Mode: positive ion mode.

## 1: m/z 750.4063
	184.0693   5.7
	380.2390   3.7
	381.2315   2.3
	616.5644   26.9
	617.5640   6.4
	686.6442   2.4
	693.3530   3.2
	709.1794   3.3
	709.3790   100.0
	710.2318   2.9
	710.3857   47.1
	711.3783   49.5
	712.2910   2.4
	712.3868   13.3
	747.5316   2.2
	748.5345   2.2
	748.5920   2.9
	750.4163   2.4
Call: Ranked ion formulas (unconfirmed): C39H60NO13+ (score 0.14, explains 59%). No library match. Elutes at 10.7 min.

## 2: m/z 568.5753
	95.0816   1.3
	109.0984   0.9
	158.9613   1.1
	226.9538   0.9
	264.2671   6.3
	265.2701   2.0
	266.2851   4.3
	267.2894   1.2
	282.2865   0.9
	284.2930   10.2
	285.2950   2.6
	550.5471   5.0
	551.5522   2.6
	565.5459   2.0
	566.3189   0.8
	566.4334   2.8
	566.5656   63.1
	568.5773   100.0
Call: Reads as inorganic or metal-containing ion. (p = 0.80). Elutes at 10.2 min.

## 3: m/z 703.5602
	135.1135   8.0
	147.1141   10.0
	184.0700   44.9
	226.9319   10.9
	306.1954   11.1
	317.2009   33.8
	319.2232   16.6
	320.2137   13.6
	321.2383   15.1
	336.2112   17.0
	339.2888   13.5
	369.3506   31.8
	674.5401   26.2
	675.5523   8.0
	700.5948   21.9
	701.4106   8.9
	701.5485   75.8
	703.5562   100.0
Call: No formula scored well. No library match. Elutes at 10.9 min.

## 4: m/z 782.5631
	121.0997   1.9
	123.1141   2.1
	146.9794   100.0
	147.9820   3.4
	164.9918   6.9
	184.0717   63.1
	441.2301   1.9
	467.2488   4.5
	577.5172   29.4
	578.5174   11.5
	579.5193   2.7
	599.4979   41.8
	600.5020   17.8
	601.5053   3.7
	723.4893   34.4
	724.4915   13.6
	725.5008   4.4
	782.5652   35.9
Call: Losses from the precursor: C3H9N to 723.4893. Composition C42H82NNaO8P+; not identified further. Likely class: Glycerophospholipids. (p = 1.00). Elutes at 10.9 min.

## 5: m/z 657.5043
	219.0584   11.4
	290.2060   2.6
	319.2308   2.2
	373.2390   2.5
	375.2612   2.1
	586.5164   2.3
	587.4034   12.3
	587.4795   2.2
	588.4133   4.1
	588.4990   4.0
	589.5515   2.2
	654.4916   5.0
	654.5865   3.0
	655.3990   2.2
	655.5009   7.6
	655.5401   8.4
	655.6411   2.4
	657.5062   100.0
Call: Tentative composition C39H70NaO6+. This scan alone may not settle the call. Elutes at 9.8 min.

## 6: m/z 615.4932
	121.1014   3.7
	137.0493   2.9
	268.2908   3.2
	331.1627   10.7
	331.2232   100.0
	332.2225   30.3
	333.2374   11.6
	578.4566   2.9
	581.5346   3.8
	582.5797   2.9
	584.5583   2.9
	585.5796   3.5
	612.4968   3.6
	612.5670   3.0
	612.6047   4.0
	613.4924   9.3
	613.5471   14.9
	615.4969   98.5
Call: Tentative composition C37H68NaO5+. Elutes at 10.2 min.

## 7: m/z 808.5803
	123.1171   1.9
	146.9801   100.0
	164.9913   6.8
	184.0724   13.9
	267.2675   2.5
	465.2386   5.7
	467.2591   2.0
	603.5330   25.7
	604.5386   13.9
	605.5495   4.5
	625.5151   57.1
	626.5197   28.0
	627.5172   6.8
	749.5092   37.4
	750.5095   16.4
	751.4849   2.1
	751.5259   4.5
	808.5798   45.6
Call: Losses from the precursor: C3H9N to 749.5092. Composition C44H84NNaO8P+; not identified further. (p = 0.95). Elutes at 10.5 min.

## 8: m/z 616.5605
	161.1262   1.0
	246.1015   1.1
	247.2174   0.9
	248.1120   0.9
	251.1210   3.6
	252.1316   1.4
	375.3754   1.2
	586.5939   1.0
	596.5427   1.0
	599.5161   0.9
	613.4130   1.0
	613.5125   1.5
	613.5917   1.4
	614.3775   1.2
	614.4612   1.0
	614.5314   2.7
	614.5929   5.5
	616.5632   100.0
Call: Tentative composition C40H74NO3+. This scan alone may not settle the call. Elutes at 10.6 min.

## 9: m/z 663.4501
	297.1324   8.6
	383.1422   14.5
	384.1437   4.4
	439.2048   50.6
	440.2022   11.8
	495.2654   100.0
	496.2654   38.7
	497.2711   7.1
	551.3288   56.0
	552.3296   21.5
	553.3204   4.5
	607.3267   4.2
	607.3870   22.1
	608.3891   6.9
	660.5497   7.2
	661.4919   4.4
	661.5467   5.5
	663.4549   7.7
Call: Losses from the precursor: C4H8 to 607.3870. Likely Tris(2,4-di-tert-butylphenyl)phosphate, CC(C)(C)c1ccc(OP(=O)(Oc2ccc(C(C)(C)C)cc2C(C)(C)C)Oc2ccc(C(C)(C)C)cc2C(C)(C)C)c(C(C)(C)C)c1 (C42H63O4P, [M+H]+). (p = 0.83). Elutes at 9.9 min.
Candidates for C42H63O4P [M+H]+, with the chance of each: Tris(2,4-di-tert-butylphenyl)phosphate, CC(C)(C)c1ccc(OP(=O)(Oc2ccc(C(C)(C)C)cc2C(C)(C)C)Oc2ccc(C(C)(C)C)cc2C(C)(C)C)c(C(C)(C)C)c1 0.83 | something else 0.17

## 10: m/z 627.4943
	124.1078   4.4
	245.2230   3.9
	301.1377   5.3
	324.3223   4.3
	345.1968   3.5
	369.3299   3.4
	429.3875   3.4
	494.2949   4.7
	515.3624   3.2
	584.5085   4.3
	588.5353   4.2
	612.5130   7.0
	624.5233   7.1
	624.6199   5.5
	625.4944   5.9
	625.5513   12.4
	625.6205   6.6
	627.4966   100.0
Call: Tentative composition C38H68NaO5+. This scan alone may not settle the call. Elutes at 10.1 min.

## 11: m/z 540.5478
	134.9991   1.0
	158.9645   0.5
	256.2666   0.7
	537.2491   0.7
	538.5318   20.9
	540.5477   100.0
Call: Reads as inorganic or metal-containing ion. This scan alone may not settle the call. (p = 0.78). Elutes at 10.4 min.

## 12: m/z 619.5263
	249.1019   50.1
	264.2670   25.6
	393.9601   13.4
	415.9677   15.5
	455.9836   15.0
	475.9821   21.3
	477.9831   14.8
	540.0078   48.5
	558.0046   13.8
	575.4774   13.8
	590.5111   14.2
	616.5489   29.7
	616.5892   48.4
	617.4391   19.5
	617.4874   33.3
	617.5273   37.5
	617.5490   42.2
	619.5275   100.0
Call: No formula scored well. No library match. Elutes at 10.4 min.

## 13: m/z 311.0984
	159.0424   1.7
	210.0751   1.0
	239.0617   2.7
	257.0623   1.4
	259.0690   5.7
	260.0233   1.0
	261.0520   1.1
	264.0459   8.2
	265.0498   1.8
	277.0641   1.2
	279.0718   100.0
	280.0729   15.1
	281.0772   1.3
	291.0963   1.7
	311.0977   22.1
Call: Losses from the precursor: CH4O to 279.0718. Peaks explained: 279.0718 C14H10F3N2O+, 259.0690 C11H10F3N2O2+. [M+H]+ of C15H13F3N2O2; best candidate, uncertain: COC(=O)c1cccnc1Nc1cccc(C(F)(F)F)c1C. (p = 0.70). Elutes at 10.5 min.
Candidates for C15H13F3N2O2 [M+H]+, with the chance of each: COC(=O)c1cccnc1Nc1cccc(C(F)(F)F)c1C 0.70 | something else 0.30

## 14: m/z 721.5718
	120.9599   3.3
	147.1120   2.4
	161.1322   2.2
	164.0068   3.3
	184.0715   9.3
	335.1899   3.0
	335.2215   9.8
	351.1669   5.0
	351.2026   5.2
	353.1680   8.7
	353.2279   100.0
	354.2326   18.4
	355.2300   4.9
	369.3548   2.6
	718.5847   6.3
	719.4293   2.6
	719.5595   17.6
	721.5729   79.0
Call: Ranked ion formulas (unconfirmed): C42H77N2O7+ (score 0.09, explains 89%). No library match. Elutes at 10.5 min.

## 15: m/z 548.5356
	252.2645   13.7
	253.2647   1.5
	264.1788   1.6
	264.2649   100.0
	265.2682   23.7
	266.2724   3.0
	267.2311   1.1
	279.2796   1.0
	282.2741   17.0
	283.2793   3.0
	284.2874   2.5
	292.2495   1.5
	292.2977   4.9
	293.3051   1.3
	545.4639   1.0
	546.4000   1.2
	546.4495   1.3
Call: Tentative composition C36H70NO2+. Another ion of the same compound would help confirm this. (p = 0.77). Elutes at 10.0 min.

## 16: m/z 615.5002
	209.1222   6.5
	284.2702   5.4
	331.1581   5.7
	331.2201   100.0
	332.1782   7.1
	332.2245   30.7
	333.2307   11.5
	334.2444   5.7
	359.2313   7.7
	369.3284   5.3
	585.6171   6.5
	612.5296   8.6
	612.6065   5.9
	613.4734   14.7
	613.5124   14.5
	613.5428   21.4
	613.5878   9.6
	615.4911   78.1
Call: Tentative composition C37H68NaO5+. Elutes at 10.1 min.

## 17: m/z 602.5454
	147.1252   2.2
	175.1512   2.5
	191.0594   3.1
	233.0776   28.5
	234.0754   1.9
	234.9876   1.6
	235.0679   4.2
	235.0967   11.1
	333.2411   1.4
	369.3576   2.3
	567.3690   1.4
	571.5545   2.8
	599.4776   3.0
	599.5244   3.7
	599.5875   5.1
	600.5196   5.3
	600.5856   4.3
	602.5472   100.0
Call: Composition C37H73NNaO3+; not identified further. Another ion of the same compound would help confirm this. Elutes at 10.1 min.

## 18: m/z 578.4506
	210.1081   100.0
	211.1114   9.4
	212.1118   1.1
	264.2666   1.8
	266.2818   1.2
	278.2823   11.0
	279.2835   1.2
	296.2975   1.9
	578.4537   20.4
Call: Ranked ion formulas (unconfirmed): C31H65NO6P+ (score 0.24, explains 89%); C33H60N3O5+ (score 0.08, explains 84%). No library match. Elutes at 10.2 min.

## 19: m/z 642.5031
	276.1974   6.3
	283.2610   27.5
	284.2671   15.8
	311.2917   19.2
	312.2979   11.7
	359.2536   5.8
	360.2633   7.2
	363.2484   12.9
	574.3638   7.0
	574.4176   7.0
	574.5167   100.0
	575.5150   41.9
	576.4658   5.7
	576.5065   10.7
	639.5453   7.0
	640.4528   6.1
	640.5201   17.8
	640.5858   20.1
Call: Reads as inorganic or metal-containing ion. This scan alone may not settle the call. (p = 0.75). Elutes at 9.7 min.

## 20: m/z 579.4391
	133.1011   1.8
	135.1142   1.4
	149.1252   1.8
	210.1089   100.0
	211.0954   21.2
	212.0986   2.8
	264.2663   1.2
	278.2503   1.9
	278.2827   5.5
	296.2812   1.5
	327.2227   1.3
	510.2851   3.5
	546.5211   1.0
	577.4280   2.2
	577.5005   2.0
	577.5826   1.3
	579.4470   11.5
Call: Tentative composition C36H60NaO4+. This scan alone may not settle the call. Much of the strong signal is not assigned to this ion. Elutes at 10.1 min.

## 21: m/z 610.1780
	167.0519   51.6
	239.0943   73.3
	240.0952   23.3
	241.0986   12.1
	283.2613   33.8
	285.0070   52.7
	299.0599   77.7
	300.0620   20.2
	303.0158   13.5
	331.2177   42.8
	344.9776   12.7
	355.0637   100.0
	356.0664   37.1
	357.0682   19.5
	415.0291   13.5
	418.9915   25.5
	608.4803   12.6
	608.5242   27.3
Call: Tentative composition C27H32NO15+. (p = 0.54). Elutes at 9.8 min.

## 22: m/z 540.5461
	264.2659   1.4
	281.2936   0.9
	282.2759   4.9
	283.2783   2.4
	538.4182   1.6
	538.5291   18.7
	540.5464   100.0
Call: Ranked ion formulas (unconfirmed): C38H70N+ (score 0.17, explains 48%). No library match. Elutes at 9.8 min.

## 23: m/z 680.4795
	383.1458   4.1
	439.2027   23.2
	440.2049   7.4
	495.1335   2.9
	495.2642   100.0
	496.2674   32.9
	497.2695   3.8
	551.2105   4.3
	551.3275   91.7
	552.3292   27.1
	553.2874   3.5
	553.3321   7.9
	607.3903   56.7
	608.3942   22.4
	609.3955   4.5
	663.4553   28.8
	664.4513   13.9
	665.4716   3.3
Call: Assigned ions: 551.3275 C34H48O4P+, 495.2642 C30H40O4P+. Likely Tris(2,4-di-tert-butylphenyl)phosphate, CC(C)(C)c1ccc(OP(=O)(Oc2ccc(C(C)(C)C)cc2C(C)(C)C)Oc2ccc(C(C)(C)C)cc2C(C)(C)C)c(C(C)(C)C)c1 (C42H63O4P, [M+NH4]+). (p = 0.80). Elutes at 9.9 min.
Candidates for C42H63O4P [M+NH4]+, with the chance of each: Tris(2,4-di-tert-butylphenyl)phosphate, CC(C)(C)c1ccc(OP(=O)(Oc2ccc(C(C)(C)C)cc2C(C)(C)C)Oc2ccc(C(C)(C)C)cc2C(C)(C)C)c(C(C)(C)C)c1 0.80 | something else 0.20

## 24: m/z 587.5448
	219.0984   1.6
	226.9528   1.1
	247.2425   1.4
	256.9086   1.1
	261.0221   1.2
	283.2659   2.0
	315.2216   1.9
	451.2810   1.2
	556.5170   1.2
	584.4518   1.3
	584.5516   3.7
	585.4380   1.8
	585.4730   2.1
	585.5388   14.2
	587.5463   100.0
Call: Reads as inorganic or metal-containing ion. This scan alone may not settle the call. (p = 0.76). Elutes at 10.6 min.

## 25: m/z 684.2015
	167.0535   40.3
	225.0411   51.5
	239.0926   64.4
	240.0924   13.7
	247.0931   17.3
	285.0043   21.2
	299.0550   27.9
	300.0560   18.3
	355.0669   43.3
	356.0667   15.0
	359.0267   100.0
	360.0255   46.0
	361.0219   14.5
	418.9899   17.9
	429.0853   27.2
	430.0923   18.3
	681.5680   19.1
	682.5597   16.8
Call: Reads as siloxane background ion. (p = 0.95). Elutes at 10.4 min.

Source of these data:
Source given for the study: animalia
MS platform: maXis
Preparation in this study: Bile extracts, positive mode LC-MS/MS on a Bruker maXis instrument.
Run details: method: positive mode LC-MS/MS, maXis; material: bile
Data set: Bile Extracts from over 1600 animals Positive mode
Keywords: Bile Acids, Animals, Bile Salts
